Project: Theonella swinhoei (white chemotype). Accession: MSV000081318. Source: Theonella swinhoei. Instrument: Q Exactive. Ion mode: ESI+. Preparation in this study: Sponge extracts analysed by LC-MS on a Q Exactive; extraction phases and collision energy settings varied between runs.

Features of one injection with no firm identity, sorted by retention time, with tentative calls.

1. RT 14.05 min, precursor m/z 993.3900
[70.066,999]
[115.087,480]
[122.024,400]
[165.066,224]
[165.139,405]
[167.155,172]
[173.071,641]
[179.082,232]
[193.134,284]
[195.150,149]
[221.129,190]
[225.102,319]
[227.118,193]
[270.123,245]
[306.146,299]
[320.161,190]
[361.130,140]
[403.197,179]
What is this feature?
Fragments with one fitting formula: 167.155 C10H19N2+, 165.139 C10H17N2+, 115.087 C5H11N2O+, 70.066 C4H8N+. Often a marker: 70.066 (proline immonium); isomers are possible. No formula scored well. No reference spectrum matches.

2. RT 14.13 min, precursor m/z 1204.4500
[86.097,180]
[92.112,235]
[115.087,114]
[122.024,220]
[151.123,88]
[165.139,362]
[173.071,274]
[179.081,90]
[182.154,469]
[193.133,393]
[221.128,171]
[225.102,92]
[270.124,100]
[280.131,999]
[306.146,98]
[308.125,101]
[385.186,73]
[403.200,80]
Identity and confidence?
Fragments with one fitting formula: 165.139 C10H17N2+, 115.087 C5H11N2O+, 86.097 C5H12N+. Often a marker: 86.097 (leucine or isoleucine immonium); isomers are possible. No formula scored well. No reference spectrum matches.

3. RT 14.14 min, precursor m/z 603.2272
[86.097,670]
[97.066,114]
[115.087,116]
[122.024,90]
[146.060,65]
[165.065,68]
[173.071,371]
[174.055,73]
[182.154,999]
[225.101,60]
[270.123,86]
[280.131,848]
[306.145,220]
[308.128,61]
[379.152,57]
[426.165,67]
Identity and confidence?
Fragments with one fitting formula: 115.087 C5H11N2O+, 97.066 C6H9O+, 86.097 C5H12N+. Often a marker: 86.097 (leucine or isoleucine immonium); isomers are possible. No formula scored well. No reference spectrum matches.

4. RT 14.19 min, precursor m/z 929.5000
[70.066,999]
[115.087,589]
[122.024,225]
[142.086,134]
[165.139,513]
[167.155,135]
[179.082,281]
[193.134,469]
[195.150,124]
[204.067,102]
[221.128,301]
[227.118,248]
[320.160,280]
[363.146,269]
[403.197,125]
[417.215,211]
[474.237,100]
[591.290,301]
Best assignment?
Fragments with one fitting formula: 167.155 C10H19N2+, 165.139 C10H17N2+, 115.087 C5H11N2O+, 70.066 C4H8N+. Often a marker: 70.066 (proline immonium); isomers are possible. No formula scored well. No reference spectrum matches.

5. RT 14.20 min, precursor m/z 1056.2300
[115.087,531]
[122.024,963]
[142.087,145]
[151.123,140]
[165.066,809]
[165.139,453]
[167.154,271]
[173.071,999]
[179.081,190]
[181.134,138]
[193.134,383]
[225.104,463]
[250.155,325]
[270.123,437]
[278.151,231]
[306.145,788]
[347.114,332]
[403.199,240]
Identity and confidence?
Fragments with one fitting formula: 167.154 C10H19N2+, 165.139 C10H17N2+, 151.123 C9H15N2+, 142.087 C7H12NO2+, 115.087 C5H11N2O+. No formula scored well. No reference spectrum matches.

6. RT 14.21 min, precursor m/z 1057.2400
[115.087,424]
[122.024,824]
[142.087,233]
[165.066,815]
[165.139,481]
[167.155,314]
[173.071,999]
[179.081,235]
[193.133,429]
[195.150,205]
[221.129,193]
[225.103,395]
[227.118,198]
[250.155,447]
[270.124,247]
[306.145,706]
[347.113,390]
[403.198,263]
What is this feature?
Fragments with one fitting formula: 167.155 C10H19N2+, 165.139 C10H17N2+, 115.087 C5H11N2O+. No formula scored well. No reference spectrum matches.

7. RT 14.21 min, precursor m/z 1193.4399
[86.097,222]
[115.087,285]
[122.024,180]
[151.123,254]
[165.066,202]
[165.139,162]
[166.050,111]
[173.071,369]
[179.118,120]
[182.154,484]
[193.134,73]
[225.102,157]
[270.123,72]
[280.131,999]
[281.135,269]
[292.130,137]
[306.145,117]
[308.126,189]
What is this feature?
Fragments with one fitting formula: 165.139 C10H17N2+, 151.123 C9H15N2+, 115.087 C5H11N2O+, 86.097 C5H12N+. Often a marker: 86.097 (leucine or isoleucine immonium); isomers are possible. No formula scored well. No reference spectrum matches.

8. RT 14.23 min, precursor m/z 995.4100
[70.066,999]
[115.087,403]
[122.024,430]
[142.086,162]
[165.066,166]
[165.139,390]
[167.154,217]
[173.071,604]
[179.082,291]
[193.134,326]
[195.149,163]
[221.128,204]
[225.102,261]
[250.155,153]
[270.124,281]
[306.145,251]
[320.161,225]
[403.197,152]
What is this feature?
Fragments with one fitting formula: 167.154 C10H19N2+, 165.139 C10H17N2+, 115.087 C5H11N2O+, 70.066 C4H8N+. Often a marker: 70.066 (proline immonium); isomers are possible. No formula scored well. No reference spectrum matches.

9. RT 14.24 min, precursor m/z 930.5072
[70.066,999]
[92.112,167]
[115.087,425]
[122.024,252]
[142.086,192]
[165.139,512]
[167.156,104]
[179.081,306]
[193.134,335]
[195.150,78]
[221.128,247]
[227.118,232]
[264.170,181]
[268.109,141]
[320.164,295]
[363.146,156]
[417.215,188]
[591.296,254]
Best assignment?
Fragments with one fitting formula: 167.156 C10H19N2+, 165.139 C10H17N2+, 115.087 C5H11N2O+, 70.066 C4H8N+. Often a marker: 70.066 (proline immonium); isomers are possible. No formula scored well. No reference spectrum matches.

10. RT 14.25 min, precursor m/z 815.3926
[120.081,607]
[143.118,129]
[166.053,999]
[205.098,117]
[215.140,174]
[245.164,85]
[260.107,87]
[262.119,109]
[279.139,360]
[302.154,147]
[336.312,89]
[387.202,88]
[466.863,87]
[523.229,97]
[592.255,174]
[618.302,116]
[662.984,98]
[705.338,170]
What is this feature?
Fragments with one fitting formula: 120.081 C8H10N+. Often a marker: 120.081 (phenylalanine immonium); isomers are possible. No formula scored well. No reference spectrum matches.

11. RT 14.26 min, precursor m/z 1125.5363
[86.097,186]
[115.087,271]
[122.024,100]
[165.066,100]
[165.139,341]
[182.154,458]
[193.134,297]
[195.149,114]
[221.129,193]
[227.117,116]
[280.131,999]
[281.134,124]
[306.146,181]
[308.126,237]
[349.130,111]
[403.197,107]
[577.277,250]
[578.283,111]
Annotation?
Fragments with one fitting formula: 165.139 C10H17N2+, 115.087 C5H11N2O+, 86.097 C5H12N+. Often a marker: 86.097 (leucine or isoleucine immonium); isomers are possible. No formula scored well. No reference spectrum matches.

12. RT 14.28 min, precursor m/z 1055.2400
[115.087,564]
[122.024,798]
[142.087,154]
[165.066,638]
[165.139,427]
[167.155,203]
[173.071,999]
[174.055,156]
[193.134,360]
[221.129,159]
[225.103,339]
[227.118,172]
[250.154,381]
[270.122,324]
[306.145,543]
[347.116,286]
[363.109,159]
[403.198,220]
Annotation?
Fragments with one fitting formula: 167.155 C10H19N2+, 165.139 C10H17N2+, 142.087 C7H12NO2+, 115.087 C5H11N2O+. No formula scored well. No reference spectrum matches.

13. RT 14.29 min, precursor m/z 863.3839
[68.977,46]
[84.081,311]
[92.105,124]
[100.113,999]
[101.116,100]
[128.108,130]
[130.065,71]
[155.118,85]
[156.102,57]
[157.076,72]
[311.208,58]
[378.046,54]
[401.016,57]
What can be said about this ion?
Fragments with one fitting formula: 157.076 C10H9N2+, 155.118 C8H15N2O+, 128.108 C7H14NO+, 100.113 C6H14N+, 84.081 C5H10N+. Often a marker: 84.081 (lysine or pipecolate immonium); isomers are possible. No formula scored well. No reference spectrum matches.

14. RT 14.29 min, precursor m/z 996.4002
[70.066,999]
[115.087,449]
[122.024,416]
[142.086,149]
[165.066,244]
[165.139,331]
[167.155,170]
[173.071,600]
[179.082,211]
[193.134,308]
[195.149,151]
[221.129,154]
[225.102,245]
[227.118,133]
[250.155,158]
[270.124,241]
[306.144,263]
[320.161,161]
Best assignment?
Fragments with one fitting formula: 167.155 C10H19N2+, 165.139 C10H17N2+, 115.087 C5H11N2O+, 70.066 C4H8N+. Often a marker: 70.066 (proline immonium); isomers are possible. No formula scored well. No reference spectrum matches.

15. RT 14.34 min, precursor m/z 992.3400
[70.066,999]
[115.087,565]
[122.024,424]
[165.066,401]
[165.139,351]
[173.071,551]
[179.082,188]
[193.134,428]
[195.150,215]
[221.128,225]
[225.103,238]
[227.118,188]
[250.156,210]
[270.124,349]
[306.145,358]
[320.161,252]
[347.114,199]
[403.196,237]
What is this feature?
Fragments with one fitting formula: 165.139 C10H17N2+, 115.087 C5H11N2O+, 70.066 C4H8N+. Often a marker: 70.066 (proline immonium); isomers are possible. No formula scored well. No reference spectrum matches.
